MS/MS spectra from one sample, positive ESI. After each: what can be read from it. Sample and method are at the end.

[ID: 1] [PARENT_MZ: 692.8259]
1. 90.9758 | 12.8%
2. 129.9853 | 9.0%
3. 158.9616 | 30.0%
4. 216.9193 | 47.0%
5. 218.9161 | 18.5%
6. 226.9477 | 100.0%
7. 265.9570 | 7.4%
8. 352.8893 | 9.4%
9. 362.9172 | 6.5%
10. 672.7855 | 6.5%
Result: Likely inorganic or metal-containing ion. Estimated probability 0.80. RT 634 s.

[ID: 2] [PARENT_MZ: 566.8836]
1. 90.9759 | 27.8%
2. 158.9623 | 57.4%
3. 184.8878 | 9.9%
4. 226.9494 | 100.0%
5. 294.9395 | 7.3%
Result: Likely inorganic or metal-containing ion. Estimated probability 0.80. RT 556 s.

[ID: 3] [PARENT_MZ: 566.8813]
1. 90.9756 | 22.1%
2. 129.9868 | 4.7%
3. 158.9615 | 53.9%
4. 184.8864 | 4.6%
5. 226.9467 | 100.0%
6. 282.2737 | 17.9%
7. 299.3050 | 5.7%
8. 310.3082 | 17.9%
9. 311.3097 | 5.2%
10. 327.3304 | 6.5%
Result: Likely inorganic or metal-containing ion. Estimated probability 0.80. RT 588 s.

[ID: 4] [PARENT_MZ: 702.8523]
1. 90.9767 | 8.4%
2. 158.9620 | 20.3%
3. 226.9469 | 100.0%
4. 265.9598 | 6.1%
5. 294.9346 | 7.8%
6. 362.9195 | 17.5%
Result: Likely salt cluster ion: C7H14O21P2Na9+. Estimated probability 0.82. RT 603 s.

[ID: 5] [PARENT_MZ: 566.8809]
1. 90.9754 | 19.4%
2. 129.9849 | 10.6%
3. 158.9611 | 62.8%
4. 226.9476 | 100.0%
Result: Likely inorganic or metal-containing ion. Estimated probability 0.80. RT 620 s.

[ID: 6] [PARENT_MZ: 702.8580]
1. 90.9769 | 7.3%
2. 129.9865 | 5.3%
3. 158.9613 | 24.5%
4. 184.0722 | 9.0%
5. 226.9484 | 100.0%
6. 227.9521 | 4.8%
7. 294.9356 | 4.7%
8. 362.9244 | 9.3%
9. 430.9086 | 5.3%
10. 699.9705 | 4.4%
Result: Likely salt cluster ion: C7H14O21P2Na9+. Estimated probability 0.82. RT 569 s.

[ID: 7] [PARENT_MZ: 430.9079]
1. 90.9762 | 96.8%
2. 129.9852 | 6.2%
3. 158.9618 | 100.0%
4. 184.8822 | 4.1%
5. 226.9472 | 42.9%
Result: Likely inorganic or metal-containing ion. Estimated probability 0.80. RT 637 s.

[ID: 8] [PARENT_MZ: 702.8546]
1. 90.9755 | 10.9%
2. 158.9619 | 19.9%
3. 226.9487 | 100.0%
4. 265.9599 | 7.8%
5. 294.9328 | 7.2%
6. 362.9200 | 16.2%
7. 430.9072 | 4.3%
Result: Likely salt cluster ion: C7H14O21P2Na9+. Estimated probability 0.82. RT 635 s.

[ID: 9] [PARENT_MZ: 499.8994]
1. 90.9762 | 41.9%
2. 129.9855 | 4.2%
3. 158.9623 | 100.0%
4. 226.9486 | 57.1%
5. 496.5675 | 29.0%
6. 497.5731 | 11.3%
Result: Likely inorganic or metal-containing ion. Estimated probability 0.80. RT 656 s.

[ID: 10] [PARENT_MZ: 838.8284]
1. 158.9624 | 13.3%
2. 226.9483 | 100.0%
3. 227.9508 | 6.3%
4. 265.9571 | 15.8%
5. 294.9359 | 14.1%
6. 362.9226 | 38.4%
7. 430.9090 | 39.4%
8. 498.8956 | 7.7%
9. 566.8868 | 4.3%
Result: Likely salt cluster ion: C9H8O17F12P2Na7+. Estimated probability 0.76. RT 662 s.

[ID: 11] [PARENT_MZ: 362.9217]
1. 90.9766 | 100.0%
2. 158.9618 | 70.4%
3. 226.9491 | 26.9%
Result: Likely inorganic or metal-containing ion. Estimated probability 0.80. RT 651 s.

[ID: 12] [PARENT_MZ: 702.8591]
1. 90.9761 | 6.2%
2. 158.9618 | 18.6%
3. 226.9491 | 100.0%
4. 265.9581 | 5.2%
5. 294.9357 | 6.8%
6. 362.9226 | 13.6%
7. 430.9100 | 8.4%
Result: Likely salt cluster ion: C7H14O21P2Na9+. Estimated probability 0.82. RT 668 s.

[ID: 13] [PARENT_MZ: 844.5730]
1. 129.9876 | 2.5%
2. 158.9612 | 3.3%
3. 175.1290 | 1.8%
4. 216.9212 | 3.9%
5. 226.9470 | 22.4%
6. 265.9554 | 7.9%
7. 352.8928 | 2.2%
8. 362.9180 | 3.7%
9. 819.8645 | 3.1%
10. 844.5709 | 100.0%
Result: Best ion formula, uncertain: C45H83NO11P+. A better scan would help confirm this. RT 601 s.

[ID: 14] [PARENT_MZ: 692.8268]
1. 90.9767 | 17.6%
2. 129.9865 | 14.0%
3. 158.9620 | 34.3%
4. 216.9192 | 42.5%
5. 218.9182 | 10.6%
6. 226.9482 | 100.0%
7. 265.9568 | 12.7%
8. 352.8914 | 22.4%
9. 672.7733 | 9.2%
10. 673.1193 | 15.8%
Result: Likely inorganic or metal-containing ion. Estimated probability 0.80. RT 631 s.

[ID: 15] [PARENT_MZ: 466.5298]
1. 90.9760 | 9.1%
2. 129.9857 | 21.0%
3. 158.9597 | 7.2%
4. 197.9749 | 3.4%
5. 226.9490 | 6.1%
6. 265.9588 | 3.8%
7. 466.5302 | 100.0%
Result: Likely inorganic or metal-containing ion. Estimated probability 0.80. RT 640 s.

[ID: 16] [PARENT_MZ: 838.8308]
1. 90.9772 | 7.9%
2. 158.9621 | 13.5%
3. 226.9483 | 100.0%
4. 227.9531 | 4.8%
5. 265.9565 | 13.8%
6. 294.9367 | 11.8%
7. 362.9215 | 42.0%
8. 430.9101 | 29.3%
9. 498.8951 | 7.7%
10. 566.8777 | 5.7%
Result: Likely salt cluster ion: C9H8O17F12P2Na7+. Estimated probability 0.76. RT 665 s.

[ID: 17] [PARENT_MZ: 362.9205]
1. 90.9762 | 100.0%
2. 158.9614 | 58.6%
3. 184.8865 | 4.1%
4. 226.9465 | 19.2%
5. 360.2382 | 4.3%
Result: Likely inorganic or metal-containing ion. Estimated probability 0.80. RT 617 s.

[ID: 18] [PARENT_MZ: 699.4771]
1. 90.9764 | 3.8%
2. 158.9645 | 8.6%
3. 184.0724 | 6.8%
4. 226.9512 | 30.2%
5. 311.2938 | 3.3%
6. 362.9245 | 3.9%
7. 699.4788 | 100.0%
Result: Best ion formula, uncertain: C38H69NO8P+. What was isolated is the M+1 isotope of that ion. RT 535 s.

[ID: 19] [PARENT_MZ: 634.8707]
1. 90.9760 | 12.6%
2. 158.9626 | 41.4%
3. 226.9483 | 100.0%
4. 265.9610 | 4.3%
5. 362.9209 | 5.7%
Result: Likely inorganic or metal-containing ion. Estimated probability 0.80. RT 661 s.

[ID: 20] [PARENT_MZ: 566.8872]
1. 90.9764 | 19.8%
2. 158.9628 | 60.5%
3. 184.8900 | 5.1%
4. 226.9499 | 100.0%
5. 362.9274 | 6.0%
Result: Likely inorganic or metal-containing ion. Estimated probability 0.80. RT 551 s.

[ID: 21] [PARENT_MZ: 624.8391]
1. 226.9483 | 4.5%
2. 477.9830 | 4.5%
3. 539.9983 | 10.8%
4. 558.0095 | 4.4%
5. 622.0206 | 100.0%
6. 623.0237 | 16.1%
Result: Likely inorganic or metal-containing ion. A better scan would help confirm this. Estimated probability 0.61. RT 630 s.

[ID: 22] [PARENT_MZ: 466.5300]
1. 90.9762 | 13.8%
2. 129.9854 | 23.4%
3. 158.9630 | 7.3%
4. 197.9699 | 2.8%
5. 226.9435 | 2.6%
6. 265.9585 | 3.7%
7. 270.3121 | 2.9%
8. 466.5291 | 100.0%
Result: Likely inorganic or metal-containing ion. Estimated probability 0.80. RT 643 s.

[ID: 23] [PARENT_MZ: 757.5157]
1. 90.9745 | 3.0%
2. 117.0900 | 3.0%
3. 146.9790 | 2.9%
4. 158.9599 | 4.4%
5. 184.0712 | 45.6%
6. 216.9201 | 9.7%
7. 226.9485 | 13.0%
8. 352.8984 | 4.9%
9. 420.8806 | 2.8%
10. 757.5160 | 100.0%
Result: Best ion formula, uncertain: C40H74N2O9P+. A better scan would help confirm this. RT 560 s.

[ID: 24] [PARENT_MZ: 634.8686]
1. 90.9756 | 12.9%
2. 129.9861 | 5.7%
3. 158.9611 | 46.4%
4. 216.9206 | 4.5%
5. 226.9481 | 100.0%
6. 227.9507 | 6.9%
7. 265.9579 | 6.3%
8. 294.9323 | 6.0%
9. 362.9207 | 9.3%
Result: Likely inorganic or metal-containing ion. Estimated probability 0.80. RT 627 s.

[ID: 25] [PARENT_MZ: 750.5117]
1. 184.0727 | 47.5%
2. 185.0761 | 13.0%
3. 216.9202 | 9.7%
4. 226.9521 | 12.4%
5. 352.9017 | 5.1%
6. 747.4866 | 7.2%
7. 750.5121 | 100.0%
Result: Likely the lipid PC 34:6 (C42H72NO8P, [M+H]+). A better scan would help confirm this. Estimated probability 0.73. RT 547 s.
Peak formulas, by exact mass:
- 184.0727 C5H15NO4P+
- 750.5121 precursor

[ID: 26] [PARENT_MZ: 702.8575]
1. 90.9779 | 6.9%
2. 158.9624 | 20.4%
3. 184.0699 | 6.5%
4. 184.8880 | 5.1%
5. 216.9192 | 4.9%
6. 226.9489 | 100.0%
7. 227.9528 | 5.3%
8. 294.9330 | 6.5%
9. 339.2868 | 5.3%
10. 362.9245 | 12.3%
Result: Likely salt cluster ion: C7H14O21P2Na9+. Estimated probability 0.82. RT 557 s.

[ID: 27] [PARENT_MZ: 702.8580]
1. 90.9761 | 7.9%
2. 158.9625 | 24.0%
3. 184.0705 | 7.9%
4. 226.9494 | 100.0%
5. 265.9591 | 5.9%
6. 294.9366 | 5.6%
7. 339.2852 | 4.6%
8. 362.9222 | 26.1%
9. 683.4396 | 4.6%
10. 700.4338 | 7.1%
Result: Likely salt cluster ion: C7H14O21P2Na9+. Estimated probability 0.82. RT 564 s.

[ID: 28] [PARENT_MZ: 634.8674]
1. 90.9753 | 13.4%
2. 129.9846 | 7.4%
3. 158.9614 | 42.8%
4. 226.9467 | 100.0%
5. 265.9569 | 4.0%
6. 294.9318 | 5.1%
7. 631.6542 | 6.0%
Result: Likely inorganic or metal-containing ion. Estimated probability 0.80. RT 596 s.

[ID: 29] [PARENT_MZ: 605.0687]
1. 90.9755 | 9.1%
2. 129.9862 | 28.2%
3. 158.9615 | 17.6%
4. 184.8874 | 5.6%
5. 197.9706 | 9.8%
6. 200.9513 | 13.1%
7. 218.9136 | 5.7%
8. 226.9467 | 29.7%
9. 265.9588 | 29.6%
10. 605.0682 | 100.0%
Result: Likely inorganic or metal-containing ion. Estimated probability 0.80. RT 612 s.

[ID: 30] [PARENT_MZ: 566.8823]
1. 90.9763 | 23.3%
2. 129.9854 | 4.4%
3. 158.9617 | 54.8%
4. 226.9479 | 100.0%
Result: Likely inorganic or metal-containing ion. Estimated probability 0.80. RT 652 s.

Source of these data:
Organism: Mus musculus
Instrument: impact
Preparation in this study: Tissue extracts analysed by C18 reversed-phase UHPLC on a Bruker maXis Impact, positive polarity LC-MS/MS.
Material: uterus
Treatment: GBS colonization
Method: C18 RP-UHPLC positive maXis Impact
Tags: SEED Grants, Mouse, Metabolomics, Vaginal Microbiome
